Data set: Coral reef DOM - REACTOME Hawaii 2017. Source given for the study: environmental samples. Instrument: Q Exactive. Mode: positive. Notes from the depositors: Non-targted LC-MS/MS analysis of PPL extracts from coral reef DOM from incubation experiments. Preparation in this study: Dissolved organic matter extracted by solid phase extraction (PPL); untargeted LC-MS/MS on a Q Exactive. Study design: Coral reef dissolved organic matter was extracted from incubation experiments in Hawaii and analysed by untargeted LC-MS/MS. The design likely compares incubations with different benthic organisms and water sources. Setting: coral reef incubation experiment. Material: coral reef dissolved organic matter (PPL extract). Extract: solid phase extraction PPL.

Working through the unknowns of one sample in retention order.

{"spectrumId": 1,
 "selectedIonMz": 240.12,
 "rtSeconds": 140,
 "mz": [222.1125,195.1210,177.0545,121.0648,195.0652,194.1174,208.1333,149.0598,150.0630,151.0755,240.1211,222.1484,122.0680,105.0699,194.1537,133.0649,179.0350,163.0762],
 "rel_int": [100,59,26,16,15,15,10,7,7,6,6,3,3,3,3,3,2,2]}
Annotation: No confident formula. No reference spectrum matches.

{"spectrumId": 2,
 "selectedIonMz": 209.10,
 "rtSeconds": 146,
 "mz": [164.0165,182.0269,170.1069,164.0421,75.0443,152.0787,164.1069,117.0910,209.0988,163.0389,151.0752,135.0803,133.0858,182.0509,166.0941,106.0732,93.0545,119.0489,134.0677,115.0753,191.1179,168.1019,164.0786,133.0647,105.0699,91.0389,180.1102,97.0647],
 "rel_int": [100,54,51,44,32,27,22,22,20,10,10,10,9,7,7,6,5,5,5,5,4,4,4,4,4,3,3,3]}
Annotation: Tentative composition C11H14NO3+. The selected precursor is its M+1 isotope peak.

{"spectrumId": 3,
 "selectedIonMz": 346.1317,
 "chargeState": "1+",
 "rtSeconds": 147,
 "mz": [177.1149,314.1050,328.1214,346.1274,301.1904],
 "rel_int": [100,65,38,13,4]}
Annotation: No confident formula. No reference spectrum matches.

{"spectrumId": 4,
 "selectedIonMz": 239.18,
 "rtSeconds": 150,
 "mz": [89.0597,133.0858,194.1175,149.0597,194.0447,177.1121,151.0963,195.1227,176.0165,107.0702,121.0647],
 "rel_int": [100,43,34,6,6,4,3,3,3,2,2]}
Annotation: No confident formula. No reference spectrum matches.

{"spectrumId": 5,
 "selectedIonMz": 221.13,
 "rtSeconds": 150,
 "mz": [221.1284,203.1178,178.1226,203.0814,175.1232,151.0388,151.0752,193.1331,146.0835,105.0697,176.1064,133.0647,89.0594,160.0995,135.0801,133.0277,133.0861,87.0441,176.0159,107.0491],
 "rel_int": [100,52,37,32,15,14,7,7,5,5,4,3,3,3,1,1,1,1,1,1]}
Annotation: Low-mass fragments fit 105.0697 C8H9+, 89.0594 C4H9O2+. No confident formula. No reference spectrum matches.

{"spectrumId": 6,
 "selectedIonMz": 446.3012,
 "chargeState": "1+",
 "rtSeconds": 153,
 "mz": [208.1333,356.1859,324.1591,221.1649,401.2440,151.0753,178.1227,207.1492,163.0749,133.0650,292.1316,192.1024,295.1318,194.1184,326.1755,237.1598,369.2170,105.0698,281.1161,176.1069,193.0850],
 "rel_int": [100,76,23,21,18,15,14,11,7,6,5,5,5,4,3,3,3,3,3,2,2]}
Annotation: Low-mass fragments fit 151.0753 C9H11O2+. No confident formula. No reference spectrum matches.

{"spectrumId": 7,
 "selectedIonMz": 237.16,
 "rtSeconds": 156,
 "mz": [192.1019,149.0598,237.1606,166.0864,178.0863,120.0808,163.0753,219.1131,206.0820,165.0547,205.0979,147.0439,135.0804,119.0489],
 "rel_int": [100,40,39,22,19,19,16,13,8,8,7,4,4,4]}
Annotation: Low-mass fragments fit 166.0864 C9H12NO2+, 120.0808 C8H10N+. Often a marker: 120.0808 (phenylalanine immonium); isomers are possible. No confident formula. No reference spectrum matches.

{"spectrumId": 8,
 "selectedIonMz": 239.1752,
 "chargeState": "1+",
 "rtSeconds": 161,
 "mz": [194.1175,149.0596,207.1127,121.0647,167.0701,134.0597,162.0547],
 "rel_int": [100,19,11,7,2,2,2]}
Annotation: Low-mass fragments fit 121.0647 C8H9O+. No confident formula. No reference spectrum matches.

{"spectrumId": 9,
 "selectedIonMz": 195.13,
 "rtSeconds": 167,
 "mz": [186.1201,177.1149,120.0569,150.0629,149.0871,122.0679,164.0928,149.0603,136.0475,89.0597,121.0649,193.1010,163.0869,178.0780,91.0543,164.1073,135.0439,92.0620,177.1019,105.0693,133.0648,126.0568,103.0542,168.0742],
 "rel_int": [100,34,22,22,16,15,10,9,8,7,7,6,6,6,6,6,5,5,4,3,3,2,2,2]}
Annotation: No confident formula. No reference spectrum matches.

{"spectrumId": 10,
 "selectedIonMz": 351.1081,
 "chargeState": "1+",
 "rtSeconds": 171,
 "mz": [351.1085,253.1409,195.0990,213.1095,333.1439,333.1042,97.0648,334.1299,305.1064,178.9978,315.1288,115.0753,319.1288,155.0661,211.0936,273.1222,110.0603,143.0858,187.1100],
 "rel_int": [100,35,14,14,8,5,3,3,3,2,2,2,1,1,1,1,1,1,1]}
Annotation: Low-mass fragments fit 115.0753 C6H11O2+, 97.0648 C6H9O+. No confident formula. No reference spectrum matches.

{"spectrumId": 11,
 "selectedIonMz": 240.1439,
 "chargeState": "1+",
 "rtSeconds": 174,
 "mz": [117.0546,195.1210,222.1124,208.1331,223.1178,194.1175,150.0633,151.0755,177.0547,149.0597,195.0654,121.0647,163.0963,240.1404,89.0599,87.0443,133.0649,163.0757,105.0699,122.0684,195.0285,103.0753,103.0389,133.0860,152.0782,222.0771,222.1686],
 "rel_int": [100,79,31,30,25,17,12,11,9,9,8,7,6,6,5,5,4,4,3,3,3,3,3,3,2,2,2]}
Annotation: Low-mass fragments fit 163.0963 C7H15O4+, 89.0599 C4H9O2+. No confident formula. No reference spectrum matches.

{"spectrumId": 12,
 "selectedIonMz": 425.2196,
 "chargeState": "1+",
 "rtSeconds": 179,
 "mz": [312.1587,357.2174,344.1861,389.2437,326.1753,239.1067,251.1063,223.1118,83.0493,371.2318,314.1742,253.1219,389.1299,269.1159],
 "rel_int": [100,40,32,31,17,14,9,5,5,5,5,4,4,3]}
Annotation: Low-mass fragments fit 83.0493 C5H7O+. No confident formula. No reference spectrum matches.

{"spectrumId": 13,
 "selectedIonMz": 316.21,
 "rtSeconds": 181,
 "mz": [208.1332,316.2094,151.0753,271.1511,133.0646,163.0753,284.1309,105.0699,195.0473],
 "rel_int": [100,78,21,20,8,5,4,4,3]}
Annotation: No confident formula. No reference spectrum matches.

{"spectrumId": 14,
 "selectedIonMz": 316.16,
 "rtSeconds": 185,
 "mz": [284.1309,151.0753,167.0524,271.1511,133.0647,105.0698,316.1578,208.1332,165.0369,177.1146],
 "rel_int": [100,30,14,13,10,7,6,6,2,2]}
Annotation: Low-mass fragments fit 105.0698 C8H9+. No confident formula. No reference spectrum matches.

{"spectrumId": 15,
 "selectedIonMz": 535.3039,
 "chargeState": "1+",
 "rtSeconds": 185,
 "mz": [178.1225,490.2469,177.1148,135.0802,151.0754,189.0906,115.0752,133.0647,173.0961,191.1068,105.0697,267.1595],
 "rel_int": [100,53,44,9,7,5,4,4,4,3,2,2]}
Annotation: Low-mass fragments fit 151.0754 C9H11O2+, 135.0802 C9H11O+. No confident formula. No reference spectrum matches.

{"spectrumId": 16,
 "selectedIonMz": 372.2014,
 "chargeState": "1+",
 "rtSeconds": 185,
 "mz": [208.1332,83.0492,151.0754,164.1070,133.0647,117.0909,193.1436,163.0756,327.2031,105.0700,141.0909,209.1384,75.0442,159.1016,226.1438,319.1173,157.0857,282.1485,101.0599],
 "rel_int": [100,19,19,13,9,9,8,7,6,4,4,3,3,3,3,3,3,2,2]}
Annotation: Low-mass fragments fit 164.1070 C10H14NO+, 151.0754 C9H11O2+, 117.0909 C6H13O2+, 83.0492 C5H7O+. No confident formula. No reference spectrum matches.

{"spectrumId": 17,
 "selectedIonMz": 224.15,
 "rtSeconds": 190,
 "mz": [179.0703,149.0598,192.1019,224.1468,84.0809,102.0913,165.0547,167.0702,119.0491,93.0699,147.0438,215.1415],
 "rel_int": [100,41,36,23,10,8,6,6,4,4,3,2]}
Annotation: Low-mass fragments fit 102.0913 C5H12NO+. No confident formula. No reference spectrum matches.

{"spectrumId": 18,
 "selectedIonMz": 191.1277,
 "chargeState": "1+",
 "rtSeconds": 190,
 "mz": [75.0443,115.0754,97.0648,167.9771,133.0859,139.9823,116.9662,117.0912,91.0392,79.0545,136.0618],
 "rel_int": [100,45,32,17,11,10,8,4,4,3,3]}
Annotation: Low-mass fragments fit 133.0859 C6H13O3+, 115.0754 C6H11O2+, 75.0443 C3H7O2+. No confident formula. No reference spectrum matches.

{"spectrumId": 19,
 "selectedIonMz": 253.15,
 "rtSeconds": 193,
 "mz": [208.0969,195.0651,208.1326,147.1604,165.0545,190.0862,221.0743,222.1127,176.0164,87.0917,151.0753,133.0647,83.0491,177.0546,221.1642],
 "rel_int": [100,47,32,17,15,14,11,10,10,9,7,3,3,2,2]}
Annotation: Low-mass fragments fit 147.1604 C6H19N4+, 87.0917 C4H11N2+. No confident formula. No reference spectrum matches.
